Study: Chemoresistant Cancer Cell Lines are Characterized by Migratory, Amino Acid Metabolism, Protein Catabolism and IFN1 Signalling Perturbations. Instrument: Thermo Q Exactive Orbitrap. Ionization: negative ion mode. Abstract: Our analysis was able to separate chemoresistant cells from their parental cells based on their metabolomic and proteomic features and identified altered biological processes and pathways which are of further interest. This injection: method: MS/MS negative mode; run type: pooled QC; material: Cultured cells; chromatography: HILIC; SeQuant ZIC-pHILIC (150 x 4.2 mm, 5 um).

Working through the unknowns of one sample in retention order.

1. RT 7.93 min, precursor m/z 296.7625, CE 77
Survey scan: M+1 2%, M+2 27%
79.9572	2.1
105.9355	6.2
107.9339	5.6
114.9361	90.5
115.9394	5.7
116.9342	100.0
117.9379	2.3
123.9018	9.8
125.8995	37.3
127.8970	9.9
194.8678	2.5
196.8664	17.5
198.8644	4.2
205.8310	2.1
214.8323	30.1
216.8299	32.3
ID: Reads as inorganic or metal-containing ion. Confidence 0.80.

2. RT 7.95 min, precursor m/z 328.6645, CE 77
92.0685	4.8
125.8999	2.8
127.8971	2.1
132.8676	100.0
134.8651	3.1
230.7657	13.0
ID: Reads as inorganic or metal-containing ion. Confidence 0.80.

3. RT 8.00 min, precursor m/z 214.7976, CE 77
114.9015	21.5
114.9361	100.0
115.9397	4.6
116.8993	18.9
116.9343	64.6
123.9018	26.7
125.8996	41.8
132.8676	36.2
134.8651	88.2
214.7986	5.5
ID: Reads as inorganic or metal-containing ion. Confidence 0.80. The spectrum may be mixed.

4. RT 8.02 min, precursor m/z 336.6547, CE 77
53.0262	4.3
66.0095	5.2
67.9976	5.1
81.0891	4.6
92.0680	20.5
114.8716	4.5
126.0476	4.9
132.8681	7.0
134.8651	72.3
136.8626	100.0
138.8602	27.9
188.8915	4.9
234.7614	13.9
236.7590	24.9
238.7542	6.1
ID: Reads as inorganic or metal-containing ion. Confidence 0.80.

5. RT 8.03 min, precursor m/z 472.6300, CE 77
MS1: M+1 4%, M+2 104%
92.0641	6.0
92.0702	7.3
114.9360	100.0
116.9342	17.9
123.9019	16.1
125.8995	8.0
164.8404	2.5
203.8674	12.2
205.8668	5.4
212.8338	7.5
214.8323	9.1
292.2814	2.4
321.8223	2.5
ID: Reads as inorganic or metal-containing ion. Confidence 0.80.

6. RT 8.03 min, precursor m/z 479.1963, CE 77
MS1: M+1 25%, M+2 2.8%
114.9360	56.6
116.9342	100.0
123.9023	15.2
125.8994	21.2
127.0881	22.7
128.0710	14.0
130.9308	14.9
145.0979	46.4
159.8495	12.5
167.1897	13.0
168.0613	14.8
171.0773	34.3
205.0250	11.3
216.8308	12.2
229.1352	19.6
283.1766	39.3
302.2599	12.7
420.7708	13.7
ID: Ion formula probably C22H31N4O6S-. Some main peaks are unassigned, so the spectrum may be mixed.

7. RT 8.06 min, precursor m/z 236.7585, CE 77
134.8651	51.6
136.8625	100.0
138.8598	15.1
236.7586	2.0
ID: Reads as inorganic or metal-containing ion. Confidence 0.80.

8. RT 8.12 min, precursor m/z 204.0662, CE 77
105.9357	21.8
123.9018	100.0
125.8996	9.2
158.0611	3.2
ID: Ion formula probably C11H10NO3-. The call may need more than this one scan. Some main peaks are unassigned, so the spectrum may be mixed. The spectrum may be mixed.
